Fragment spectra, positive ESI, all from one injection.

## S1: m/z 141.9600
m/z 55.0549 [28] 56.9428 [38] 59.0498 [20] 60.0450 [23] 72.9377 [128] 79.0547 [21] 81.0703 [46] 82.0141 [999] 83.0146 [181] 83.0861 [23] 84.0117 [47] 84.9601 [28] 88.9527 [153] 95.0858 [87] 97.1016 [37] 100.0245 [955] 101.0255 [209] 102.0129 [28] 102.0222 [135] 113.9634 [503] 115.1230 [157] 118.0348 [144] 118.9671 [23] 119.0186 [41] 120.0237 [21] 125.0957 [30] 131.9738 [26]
No confident formula. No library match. Elutes at 74 s.

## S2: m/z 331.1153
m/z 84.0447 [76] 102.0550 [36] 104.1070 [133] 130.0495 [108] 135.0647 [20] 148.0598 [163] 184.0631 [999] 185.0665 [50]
Fragments with one fitting formula: 130.0495 C5H8NO3+, 104.1070 C5H14NO+, 84.0447 C4H6NO+. No confident formula. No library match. Elutes at 91 s.

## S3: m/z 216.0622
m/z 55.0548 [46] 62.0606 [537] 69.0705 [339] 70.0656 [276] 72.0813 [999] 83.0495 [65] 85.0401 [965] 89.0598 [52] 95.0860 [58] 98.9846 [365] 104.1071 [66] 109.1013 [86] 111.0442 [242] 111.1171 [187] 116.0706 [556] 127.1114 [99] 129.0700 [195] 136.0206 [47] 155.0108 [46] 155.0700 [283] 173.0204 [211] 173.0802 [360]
Tentatively glycerol-3-phosphoethanolamine, NCCOP(=O)(O)OCC(O)CO (C5H14NO6P, [M+H]+). Confidence 0.66. Elutes at 97 s.
Candidates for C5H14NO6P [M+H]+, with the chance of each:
- glycerol-3-phosphoethanolamine, NCCOP(=O)(O)OCC(O)CO 0.66
- other 0.34

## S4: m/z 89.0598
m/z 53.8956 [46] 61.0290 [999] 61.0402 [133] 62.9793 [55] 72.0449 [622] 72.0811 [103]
Losses from the precursor: C2H4 to 61.0290. Tentatively Ethyl acetate, CCOC(C)=O (C4H8O2, [M+H]+). This scan alone may not settle the call. Confidence 0.67. Elutes at 96 s.
Candidates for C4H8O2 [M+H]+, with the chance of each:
- Ethyl acetate, CCOC(C)=O 0.67
- other 0.33

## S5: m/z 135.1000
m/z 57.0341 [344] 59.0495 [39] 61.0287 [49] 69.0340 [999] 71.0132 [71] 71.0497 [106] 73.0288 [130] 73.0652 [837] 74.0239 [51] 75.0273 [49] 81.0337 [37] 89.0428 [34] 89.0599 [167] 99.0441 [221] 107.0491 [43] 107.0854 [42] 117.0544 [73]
Fragments with one fitting formula: 89.0599 C4H9O2+, 73.0652 C4H9O+. Commonly read as 89.0599 (polyethylene glycol unit), though other structures fit. No confident formula. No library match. Elutes at 94 s.

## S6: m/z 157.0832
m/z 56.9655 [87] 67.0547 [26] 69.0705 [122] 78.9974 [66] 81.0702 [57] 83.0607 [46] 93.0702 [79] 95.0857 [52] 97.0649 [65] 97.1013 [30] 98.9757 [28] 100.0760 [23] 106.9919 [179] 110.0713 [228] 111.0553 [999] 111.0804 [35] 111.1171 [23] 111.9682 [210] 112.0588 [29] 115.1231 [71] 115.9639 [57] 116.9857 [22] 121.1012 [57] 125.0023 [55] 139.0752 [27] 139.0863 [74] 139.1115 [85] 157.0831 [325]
Ion formula probably C6H14NaO3+. This scan alone may not settle the call. Much of the strong signal is not assigned to this ion. Elutes at 83 s.

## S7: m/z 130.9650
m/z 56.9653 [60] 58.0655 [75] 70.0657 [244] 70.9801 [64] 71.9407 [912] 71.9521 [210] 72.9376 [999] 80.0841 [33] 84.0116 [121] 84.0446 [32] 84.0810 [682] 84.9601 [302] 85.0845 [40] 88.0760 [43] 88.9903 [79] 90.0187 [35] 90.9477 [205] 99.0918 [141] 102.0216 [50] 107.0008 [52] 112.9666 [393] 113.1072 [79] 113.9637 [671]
Losses from the precursor: CH2O2 to 84.9601. No confident formula. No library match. Elutes at 74 s.

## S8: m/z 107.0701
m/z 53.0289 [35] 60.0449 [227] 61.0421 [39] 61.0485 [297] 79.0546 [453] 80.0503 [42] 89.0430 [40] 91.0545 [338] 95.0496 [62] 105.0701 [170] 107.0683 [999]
Fragments with one fitting formula: 60.0449 C2H6NO+. No confident formula. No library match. Elutes at 91 s.

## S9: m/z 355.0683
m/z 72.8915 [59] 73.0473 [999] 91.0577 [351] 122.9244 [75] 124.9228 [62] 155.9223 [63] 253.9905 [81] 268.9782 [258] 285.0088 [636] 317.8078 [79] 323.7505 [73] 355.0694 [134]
Likely siloxane background ion. Confidence 0.95. Elutes at 81 s.

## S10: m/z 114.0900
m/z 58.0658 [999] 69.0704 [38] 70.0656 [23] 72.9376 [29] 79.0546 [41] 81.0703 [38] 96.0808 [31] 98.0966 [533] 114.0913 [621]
C6H12NO+; most likely C6H11NO as [M+H]+. No structure assigned. Confidence 0.88. Elutes at 79 s.

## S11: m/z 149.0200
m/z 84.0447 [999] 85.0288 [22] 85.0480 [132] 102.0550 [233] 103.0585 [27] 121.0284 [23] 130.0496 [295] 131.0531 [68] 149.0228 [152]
Composition C6H6NaO3+; not identified further. Another ion of the same compound would help confirm this. Much of the strong signal is not assigned to this ion. Elutes at 92 s.

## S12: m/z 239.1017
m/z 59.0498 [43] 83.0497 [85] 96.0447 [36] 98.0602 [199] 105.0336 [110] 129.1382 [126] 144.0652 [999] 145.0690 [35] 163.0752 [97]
Ion formula probably C11H15N2O4+. Class: Carboxylic acids and derivatives. Confidence 0.65. Elutes at 82 s.
Candidates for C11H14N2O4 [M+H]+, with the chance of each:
- 2-(4-pyridin-3-yloxybutanoylamino)acetic acid, O=C(O)CNC(=O)CCCOc1cccnc1 0.15
- other 0.85

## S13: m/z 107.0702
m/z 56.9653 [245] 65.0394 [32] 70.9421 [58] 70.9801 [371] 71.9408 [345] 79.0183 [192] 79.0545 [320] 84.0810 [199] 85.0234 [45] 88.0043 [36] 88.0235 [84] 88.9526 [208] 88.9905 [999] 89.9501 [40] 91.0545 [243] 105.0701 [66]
Fragments with one fitting formula: 84.0810 C5H10N+. Commonly read as 84.0810 (lysine or pipecolate immonium), though other structures fit. No confident formula. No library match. Elutes at 78 s.

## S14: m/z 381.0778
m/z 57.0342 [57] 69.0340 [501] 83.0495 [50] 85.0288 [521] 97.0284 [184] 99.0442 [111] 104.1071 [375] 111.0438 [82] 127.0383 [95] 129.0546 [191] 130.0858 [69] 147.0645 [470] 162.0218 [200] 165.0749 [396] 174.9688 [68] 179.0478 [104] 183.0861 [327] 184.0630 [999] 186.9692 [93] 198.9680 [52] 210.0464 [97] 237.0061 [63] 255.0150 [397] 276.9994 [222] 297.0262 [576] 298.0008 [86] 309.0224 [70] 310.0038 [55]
Fragments with one fitting formula: 104.1071 C5H14NO+, 85.0288 C4H5O2+, 69.0340 C4H5O+. Commonly read as 104.1071 (choline), though other structures fit. Ranked ion formulas (unconfirmed): C13H21N2O7S2+ 0.12. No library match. Elutes at 96 s.

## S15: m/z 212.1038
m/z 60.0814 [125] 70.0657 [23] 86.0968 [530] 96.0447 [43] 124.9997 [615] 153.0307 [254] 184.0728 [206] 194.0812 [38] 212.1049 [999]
Losses from the precursor: C2H4 to 184.0728, C3H9N to 153.0307. Likely 2-[ethoxy(hydroxy)phosphoryl]oxyethyl-trimethylazanium, CCOP(=O)(O)OCC[N+](C)(C)C (C7H19NO4P, [M]+). Confidence 0.78. Elutes at 89 s.
Candidates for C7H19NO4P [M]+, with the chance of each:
- 2-[ethoxy(hydroxy)phosphoryl]oxyethyl-trimethylazanium, CCOP(=O)(O)OCC[N+](C)(C)C 0.78
- other 0.22

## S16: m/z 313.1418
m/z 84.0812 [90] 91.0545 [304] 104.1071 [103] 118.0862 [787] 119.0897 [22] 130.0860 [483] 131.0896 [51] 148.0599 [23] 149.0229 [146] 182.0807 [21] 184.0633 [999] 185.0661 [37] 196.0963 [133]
Composition C19H21O4+; not identified further. This scan alone may not settle the call. Much of the strong signal is not assigned to this ion. Elutes at 90 s.

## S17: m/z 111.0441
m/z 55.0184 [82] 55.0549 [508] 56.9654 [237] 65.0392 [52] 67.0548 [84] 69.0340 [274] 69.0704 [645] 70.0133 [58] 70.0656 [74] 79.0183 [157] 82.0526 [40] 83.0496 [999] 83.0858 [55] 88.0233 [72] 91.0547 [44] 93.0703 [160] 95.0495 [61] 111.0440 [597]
Losses from the precursor: CO to 83.0496, CH4O to 79.0183, C2H2O to 69.0340. C6H7O2+; most likely C6H6O2 as [M+H]+. No structure assigned. Confidence 0.80. Elutes at 91 s.
Candidates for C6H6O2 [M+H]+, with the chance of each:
- Hydroquinone, Oc1ccc(O)cc1 0.03
- Resorcinol, Oc1cccc(O)c1 0.03
- Catechol, Oc1ccccc1O 0.03
- methyl (E)-pent-2-en-4-ynoate, C#CC=CC(=O)OC 0.03
- other 0.88

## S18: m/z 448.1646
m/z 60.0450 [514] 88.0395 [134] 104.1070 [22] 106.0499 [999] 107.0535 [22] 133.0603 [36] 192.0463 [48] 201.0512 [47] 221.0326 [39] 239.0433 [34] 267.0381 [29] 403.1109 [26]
Fragments with one fitting formula: 106.0499 C3H8NO3+, 88.0395 C3H6NO2+, 60.0450 C2H6NO+. No confident formula. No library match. Elutes at 88 s.

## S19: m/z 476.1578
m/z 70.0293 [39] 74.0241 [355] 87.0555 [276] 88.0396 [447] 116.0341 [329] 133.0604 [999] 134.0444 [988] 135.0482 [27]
Fragments with one fitting formula: 116.0341 C4H6NO3+, 88.0396 C3H6NO2+, 74.0241 C2H4NO2+. Ranked ion formulas (unconfirmed): C21H26N5O6S+ 0.11. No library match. Elutes at 90 s.

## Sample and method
The study covers: Bacteria, Fungi
Acquired on: Q Exactive Plus
Study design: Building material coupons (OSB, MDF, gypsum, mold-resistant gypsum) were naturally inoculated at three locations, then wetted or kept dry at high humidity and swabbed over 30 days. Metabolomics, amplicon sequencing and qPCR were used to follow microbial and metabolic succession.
Material: building material coupon swab
Setting: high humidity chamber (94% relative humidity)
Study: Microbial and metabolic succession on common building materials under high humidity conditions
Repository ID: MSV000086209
